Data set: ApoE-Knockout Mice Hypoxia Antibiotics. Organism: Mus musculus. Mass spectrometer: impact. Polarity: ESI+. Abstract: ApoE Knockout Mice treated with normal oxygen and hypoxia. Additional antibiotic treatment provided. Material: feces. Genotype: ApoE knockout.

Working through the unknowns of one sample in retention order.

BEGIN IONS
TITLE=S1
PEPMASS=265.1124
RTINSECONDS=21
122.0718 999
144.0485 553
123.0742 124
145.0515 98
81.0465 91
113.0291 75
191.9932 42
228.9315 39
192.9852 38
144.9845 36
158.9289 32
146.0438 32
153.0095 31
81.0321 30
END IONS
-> The ion is C12H17N4OS+. Class: Diazines. This scan alone may not settle the call. (p = 0.97).
Peak assignments: m/z 144.0485 C6H10NOS+; m/z 122.0718 C6H8N3+

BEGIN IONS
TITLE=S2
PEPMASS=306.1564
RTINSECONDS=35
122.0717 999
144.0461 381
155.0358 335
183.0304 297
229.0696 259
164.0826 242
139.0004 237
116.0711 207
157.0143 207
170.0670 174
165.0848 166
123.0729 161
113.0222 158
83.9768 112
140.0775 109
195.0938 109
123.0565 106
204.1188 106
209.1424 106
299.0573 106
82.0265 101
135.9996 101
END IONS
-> Best ion formula, uncertain: C13H24NO7+. This scan alone may not settle the call. (p = 0.72).
Peak assignments: m/z 229.0696 C10H13O6+; m/z 170.0670 C4H12NO6+; m/z 157.0143 C6H5O5+; m/z 116.0711 C5H10NO2+

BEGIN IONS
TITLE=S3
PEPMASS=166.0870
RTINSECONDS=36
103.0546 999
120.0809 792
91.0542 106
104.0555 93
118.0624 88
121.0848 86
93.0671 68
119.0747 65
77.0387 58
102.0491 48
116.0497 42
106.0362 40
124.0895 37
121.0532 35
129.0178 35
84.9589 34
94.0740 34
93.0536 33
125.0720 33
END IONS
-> [M+H]+ of C9H11NO2; best candidate, uncertain: Phenylalanine, NC(Cc1ccccc1)C(=O)O. (p = 0.66).
Structure candidates for C9H11NO2 [M+H]+, most likely first: 0.66 Phenylalanine, NC(Cc1ccccc1)C(=O)O; 0.34 something else
Peak assignments: m/z 120.0809 C8H10N+; m/z 116.0497 C8H6N+; m/z 103.0546 C8H7+; m/z 91.0542 C7H7+; m/z 77.0387 C6H5+

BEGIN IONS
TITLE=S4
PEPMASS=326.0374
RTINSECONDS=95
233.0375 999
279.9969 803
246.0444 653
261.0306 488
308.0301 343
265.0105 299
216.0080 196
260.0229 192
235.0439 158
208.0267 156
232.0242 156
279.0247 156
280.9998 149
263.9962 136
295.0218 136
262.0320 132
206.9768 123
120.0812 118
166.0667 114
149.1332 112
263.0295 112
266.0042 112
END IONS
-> Likely Urothion, CSc1c(C(O)CO)sc2nc3nc(N)[nH]c(=O)c3nc12 (C11H11N5O3S2, [M+H]+). (p = 0.83).
Structure candidates for C11H11N5O3S2 [M+H]+, most likely first: 0.83 Urothion, CSc1c(C(O)CO)sc2nc3nc(N)[nH]c(=O)c3nc12; 0.17 something else
Peak assignments: m/z 308.0301 C11H10N5O2S2+; m/z 279.9969 C9H6N5O2S2+; m/z 266.0042 C10H8N3O2S2+; m/z 260.0229 C10H6N5O2S+; m/z 246.0444 C10H8N5OS+; m/z 120.0812 C8H10N+

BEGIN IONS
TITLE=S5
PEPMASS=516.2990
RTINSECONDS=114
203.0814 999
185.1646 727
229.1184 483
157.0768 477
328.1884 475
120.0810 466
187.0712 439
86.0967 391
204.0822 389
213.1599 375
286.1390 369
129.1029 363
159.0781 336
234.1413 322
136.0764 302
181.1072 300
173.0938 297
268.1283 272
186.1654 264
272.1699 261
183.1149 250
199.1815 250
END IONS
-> Best ion formula, uncertain: C26H46NO7S+. This scan alone may not settle the call. Some main peaks are unassigned, so the spectrum may be mixed.

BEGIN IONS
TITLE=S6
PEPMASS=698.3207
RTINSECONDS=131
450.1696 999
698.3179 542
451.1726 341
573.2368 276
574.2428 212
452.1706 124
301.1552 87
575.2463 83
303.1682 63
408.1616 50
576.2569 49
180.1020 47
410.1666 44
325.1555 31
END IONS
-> Likely formula C35H47N5O8S ([M+H]+, ion C35H48N5O8S+). (p = 0.74).
Structure candidates for C35H47N5O8S [M+H]+, most likely first: 0.15 C=CC1=C(C)C(Cc2[nH]c(Cc3[nH]c(CC4NC(=O)C(CC)=C4C)c(C)c3CCC(=O)O)c(CCC(=O)NCCS(=O)(=O)O)c2C)NC1=O (in silico); 0.85 something else
Peak assignments: m/z 698.3179 C35H48N5O8S+ precursor; m/z 573.2368 C28H37N4O7S+; m/z 452.1706 C25H26NO7+; m/z 303.1682 C12H23N4O5+; m/z 180.1020 C10H14NO2+

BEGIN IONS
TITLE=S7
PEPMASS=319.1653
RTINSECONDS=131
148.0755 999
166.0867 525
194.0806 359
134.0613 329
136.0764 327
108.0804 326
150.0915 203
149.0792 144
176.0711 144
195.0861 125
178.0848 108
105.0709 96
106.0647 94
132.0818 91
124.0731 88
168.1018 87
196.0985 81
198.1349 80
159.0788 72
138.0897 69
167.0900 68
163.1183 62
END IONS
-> Best ion formula, uncertain: C17H23N2O4+. (p = 0.88).
Peak assignments: m/z 196.0985 C10H14NO3+; m/z 194.0806 C10H12NO3+; m/z 176.0711 C10H10NO2+; m/z 168.1018 C9H14NO2+; m/z 166.0867 C9H12NO2+; m/z 150.0915 C9H12NO+; m/z 148.0755 C9H10NO+; m/z 136.0764 C8H10NO+; m/z 134.0613 C8H8NO+; m/z 132.0818 C9H10N+; m/z 108.0804 C7H10N+; m/z 106.0647 C7H8N+; m/z 105.0709 C8H9+

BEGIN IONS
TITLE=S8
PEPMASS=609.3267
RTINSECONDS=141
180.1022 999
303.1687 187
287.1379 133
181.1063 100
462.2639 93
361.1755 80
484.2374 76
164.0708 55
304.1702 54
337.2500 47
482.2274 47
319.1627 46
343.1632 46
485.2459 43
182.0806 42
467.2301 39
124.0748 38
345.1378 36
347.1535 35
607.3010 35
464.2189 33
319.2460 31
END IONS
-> Likely formula C33H44N4O7 ([M+H]+, ion C33H45N4O7+). Class: Tetrapyrroles and derivatives. (p = 0.81).
Structure candidates for C33H44N4O7 [M+H]+, most likely first: 0.30 CCC1=C(C)C(Cc2[nH]c(Cc3[nH]c(CC4NC(=O)C(C)=C4CCO)c(C)c3CCC(=O)O)c(CCC(=O)O)c2C)NC1=O; 0.04 CC=C1C(=O)NC(Cc2[nH]c(Cc3[nH]c(=CC4NC(=O)C(C)C4CC)c(=CO)c3CCC(=O)O)c(CCC(=O)O)c2C)C1C; 0.04 CCC1C(=O)NC(Cc2[nH]c(Cc3[nH]c(C=C4NC(=O)C(C)C4CC)c(C)c3CCC(=O)O)c(CCC(=O)O)c2C)C1=CO; 0.62 something else
Peak assignments: m/z 485.2459 C30H33N2O4+; m/z 482.2274 C26H32N3O6+; m/z 343.1632 C14H23N4O6+; m/z 337.2500 C19H33N2O3+; m/z 319.1627 C12H23N4O6+; m/z 182.0806 C9H12NO3+; m/z 180.1022 C10H14NO2+; m/z 164.0708 C9H10NO2+

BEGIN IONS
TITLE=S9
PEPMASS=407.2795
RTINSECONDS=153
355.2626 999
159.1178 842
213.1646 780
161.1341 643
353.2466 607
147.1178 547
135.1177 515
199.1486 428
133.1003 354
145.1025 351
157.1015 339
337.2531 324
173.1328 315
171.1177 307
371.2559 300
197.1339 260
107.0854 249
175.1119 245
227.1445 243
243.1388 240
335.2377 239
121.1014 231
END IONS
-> The ion is C24H39O5+. Class: Steroids and steroid derivatives. (p = 1.00).
Peak assignments: m/z 353.2466 C24H33O2+; m/z 335.2377 C24H31O+; m/z 213.1646 C16H21+; m/z 199.1486 C15H19+; m/z 197.1339 C15H17+; m/z 175.1119 C12H15O+; m/z 173.1328 C13H17+; m/z 171.1177 C13H15+; m/z 161.1341 C12H17+; m/z 159.1178 C12H15+; m/z 157.1015 C12H13+; m/z 147.1178 C11H15+; m/z 145.1025 C11H13+; m/z 135.1177 C10H15+; m/z 133.1003 C10H13+; m/z 121.1014 C9H13+; m/z 107.0854 C8H11+

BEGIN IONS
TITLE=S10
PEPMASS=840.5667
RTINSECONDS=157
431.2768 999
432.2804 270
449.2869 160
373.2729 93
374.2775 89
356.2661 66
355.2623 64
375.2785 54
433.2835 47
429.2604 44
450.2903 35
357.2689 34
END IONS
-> Best ion formula, uncertain: C48H80NaO10+. What was isolated is the M+1 isotope of that ion. (p = 0.89)

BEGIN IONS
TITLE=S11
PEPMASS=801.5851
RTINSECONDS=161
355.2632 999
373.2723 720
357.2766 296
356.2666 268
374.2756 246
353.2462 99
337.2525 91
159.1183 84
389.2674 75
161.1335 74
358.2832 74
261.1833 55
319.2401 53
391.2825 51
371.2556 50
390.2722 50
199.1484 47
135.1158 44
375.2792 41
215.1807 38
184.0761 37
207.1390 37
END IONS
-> Best ion formula, uncertain: C48H81O9+. This scan alone may not settle the call. (p = 0.74).
Peak assignments: m/z 391.2825 C24H39O4+; m/z 389.2674 C24H37O4+; m/z 373.2723 C24H37O3+; m/z 355.2632 C24H35O2+; m/z 353.2462 C24H33O2+; m/z 337.2525 C24H33O+; m/z 199.1484 C15H19+; m/z 161.1335 C12H17+; m/z 159.1183 C12H15+

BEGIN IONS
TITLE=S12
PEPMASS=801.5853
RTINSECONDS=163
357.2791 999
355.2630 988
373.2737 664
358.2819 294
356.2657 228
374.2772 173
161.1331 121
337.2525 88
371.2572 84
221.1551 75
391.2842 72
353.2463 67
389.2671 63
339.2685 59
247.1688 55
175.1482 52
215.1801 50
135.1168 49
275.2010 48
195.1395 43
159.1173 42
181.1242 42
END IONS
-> Best ion formula, uncertain: C48H81O9+. This scan alone may not settle the call. (p = 0.74).
Peak assignments: m/z 391.2842 C24H39O4+; m/z 389.2671 C24H37O4+; m/z 373.2737 C24H37O3+; m/z 371.2572 C24H35O3+; m/z 357.2791 C24H37O2+; m/z 355.2630 C24H35O2+; m/z 353.2463 C24H33O2+; m/z 339.2685 C24H35O+; m/z 337.2525 C24H33O+; m/z 275.2010 C18H27O2+; m/z 247.1688 C16H23O2+; m/z 221.1551 C14H21O2+; m/z 215.1801 C16H23+; m/z 195.1395 C12H19O2+; m/z 181.1242 C11H17O2+; m/z 175.1482 C13H19+; m/z 161.1331 C12H17+; m/z 159.1173 C12H15+; m/z 135.1168 C10H15+

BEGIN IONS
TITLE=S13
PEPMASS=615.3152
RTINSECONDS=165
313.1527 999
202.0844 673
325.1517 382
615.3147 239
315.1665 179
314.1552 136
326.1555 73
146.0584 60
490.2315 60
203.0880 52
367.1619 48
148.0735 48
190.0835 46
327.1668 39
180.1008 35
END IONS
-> Likely Urobilinogen, CCC1=C(C)C(Cc2[nH]c(Cc3[nH]c(CC4NC(=O)C(C)=C4CC)c(C)c3CCC(=O)O)c(CCC(=O)O)c2C)NC1=O (C33H44N4O6, [M+Na]+). Class: Tetrapyrroles and derivatives. (p = 0.71).
Structure candidates for C33H44N4O6 [M+Na]+, most likely first: 0.71 Urobilinogen, CCC1=C(C)C(Cc2[nH]c(Cc3[nH]c(CC4NC(=O)C(C)=C4CC)c(C)c3CCC(=O)O)c(CCC(=O)O)c2C)NC1=O; 0.08 CCC1=C(C)C(Cc2[nH]c(Cc3[nH]c(CC4NC(=O)C(CC)=C4C)c(C)c3CCC(=O)O)c(CCC(=O)O)c2C)NC1=O; 0.21 something else
Peak assignments: m/z 615.3147 C33H44N4NaO6+ precursor; m/z 202.0844 C10H13NNaO2+; m/z 148.0735 C7H11NNaO+; m/z 146.0584 C7H9NNaO+

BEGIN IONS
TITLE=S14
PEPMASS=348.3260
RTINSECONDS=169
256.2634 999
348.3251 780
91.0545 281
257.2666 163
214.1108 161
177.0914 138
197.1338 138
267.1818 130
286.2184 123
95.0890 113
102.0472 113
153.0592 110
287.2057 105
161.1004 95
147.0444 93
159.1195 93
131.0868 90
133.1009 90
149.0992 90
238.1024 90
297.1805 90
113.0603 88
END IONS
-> Best ion formula, uncertain: C23H42NO+. (p = 0.59).
Peak assignments: m/z 348.3251 C23H42NO+ precursor; m/z 256.2634 C16H34NO+; m/z 133.1009 C10H13+; m/z 131.0868 C10H11+; m/z 91.0545 C7H7+

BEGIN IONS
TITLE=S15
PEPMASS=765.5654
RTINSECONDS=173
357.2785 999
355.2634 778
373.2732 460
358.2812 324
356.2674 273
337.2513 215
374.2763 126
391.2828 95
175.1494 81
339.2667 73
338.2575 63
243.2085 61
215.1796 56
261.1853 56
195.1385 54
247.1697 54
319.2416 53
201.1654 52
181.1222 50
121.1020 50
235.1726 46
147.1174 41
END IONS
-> Best ion formula, uncertain: C48H77O7+. (p = 0.76).
Peak assignments: m/z 391.2828 C24H39O4+; m/z 373.2732 C24H37O3+; m/z 357.2785 C24H37O2+; m/z 355.2634 C24H35O2+; m/z 339.2667 C24H35O+; m/z 337.2513 C24H33O+; m/z 319.2416 C24H31+; m/z 261.1853 C17H25O2+; m/z 247.1697 C16H23O2+; m/z 215.1796 C16H23+; m/z 201.1654 C15H21+; m/z 195.1385 C12H19O2+; m/z 181.1222 C11H17O2+; m/z 175.1494 C13H19+; m/z 147.1174 C11H15+; m/z 121.1020 C9H13+

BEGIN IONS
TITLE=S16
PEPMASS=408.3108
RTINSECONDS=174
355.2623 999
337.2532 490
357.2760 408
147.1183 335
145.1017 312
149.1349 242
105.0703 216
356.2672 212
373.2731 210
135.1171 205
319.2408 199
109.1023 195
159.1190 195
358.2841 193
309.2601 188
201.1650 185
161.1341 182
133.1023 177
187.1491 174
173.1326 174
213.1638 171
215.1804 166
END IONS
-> Tentatively 7alpha-hydroxy-3-oxo-5beta-cholan-24-oate, CC(CCC(=O)O)C1CCC2C3C(O)CC4CC(=O)CCC4(C)C3CCC12C or a related isomer (C24H38O4, [M+NH4]+). Class: Steroids and steroid derivatives. (p = 0.64).
Structure candidates for C24H38O4 [M+NH4]+, most likely first: 0.38 7alpha-hydroxy-3-oxo-5beta-cholan-24-oate, CC(CCC(=O)O)C1CCC2C3C(O)CC4CC(=O)CCC4(C)C3CCC12C; 0.24 12alpha-hydroxy-3-oxo-5beta-cholan-24-oate, CC(CCC(=O)O)C1CCC2C3CCC4CC(=O)CCC4(C)C3CC(O)C12C; 0.06 3beta-Hydroxy-11-oxo-5beta-cholan-24-oic Acid, CC(CCC(=O)O)C1CCC2C3CCC4CC(O)CCC4(C)C3C(=O)CC12C; 0.05 CC(CCC(=O)O)C1CCC2C3CC(=O)C4CC(O)CCC4(C)C3CCC12C; 0.27 something else
Peak assignments: m/z 373.2731 C24H37O3+; m/z 355.2623 C24H35O2+; m/z 337.2532 C24H33O+; m/z 319.2408 C24H31+; m/z 309.2601 C23H33+; m/z 215.1804 C16H23+; m/z 213.1638 C16H21+; m/z 201.1650 C15H21+; m/z 187.1491 C14H19+; m/z 173.1326 C13H17+; m/z 161.1341 C12H17+; m/z 147.1183 C11H15+; m/z 145.1017 C11H13+; m/z 135.1171 C10H15+; m/z 133.1023 C10H13+; m/z 109.1023 C8H13+; m/z 105.0703 C8H9+

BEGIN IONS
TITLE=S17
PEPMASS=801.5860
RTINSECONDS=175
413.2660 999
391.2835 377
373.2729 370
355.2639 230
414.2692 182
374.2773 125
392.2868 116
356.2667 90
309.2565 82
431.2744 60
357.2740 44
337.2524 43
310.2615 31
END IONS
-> Best ion formula, uncertain: C48H81O9+. This ion alone may not settle the call.

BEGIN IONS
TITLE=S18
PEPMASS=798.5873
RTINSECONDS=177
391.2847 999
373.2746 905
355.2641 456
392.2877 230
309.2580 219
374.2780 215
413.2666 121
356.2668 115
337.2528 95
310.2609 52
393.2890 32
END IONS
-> Best ion formula, uncertain: C48H80NO8+. This ion alone may not settle the call. (p = 0.88).
Peak assignments: m/z 413.2666 C26H37O4+; m/z 391.2847 C24H39O4+; m/z 373.2746 C24H37O3+; m/z 355.2641 C24H35O2+; m/z 337.2528 C24H33O+; m/z 309.2580 C23H33+

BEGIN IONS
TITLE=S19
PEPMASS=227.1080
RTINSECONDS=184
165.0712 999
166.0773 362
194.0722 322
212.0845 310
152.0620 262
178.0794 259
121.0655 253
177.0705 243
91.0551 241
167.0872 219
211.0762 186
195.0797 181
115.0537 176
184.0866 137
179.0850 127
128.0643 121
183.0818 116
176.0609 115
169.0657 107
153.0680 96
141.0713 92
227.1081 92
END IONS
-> [M+H]+ of C15H14O2; best candidate, uncertain: Pinosylvin methyl ether, COc1cc(O)cc(C=Cc2ccccc2)c1. Class: Stilbenes. (p = 0.62).
Structure candidates for C15H14O2 [M+H]+, most likely first: 0.62 Pinosylvin methyl ether, COc1cc(O)cc(C=Cc2ccccc2)c1; 0.06 5-methoxy-2-[(E)-2-phenylethenyl]phenol, COc1ccc(C=Cc2ccccc2)c(O)c1; 0.32 something else
Peak assignments: m/z 227.1081 C15H15O2+ precursor; m/z 211.0762 C14H11O2+; m/z 195.0797 C14H11O+; m/z 183.0818 C13H11O+; m/z 177.0705 C14H9+; m/z 169.0657 C12H9O+; m/z 167.0872 C13H11+; m/z 165.0712 C13H9+; m/z 141.0713 C11H9+; m/z 121.0655 C8H9O+; m/z 115.0537 C9H7+; m/z 91.0551 C7H7+

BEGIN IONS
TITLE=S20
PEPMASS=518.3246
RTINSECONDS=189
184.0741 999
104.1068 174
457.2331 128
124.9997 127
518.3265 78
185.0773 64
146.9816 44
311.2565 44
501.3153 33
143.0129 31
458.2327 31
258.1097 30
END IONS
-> Likely formula C26H48NO7P ([M+H]+, ion C26H49NO7P+). Class: Glycerophospholipids. (p = 0.82).
Peak assignments: m/z 518.3265 C26H49NO7P+ precursor; m/z 311.2565 C19H35O3+; m/z 184.0741 C5H15NO4P+; m/z 124.9997 C2H6O4P+; m/z 104.1068 C5H14NO+

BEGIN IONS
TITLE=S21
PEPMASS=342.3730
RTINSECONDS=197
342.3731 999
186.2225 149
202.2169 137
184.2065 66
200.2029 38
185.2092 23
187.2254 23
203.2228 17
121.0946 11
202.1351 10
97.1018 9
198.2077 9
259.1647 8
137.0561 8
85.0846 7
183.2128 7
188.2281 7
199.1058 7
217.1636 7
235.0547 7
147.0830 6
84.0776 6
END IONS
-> Best ion formula, uncertain: C22H48NO+. This scan alone may not settle the call. (p = 0.85).
Peak assignments: m/z 342.3731 C22H48NO+ precursor; m/z 202.2169 C12H28NO+; m/z 200.2029 C12H26NO+; m/z 186.2225 C12H28N+; m/z 184.2065 C12H26N+; m/z 97.1018 C7H13+

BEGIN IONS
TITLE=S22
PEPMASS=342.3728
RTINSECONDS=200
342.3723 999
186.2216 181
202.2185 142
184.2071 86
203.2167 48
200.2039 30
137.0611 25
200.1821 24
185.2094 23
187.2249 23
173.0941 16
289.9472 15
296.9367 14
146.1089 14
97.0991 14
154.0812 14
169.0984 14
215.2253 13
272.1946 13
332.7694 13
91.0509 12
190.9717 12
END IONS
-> Best ion formula, uncertain: C22H48NO+. This scan alone may not settle the call. (p = 0.85).
Peak assignments: m/z 202.2185 C12H28NO+; m/z 186.2216 C12H28N+; m/z 184.2071 C12H26N+
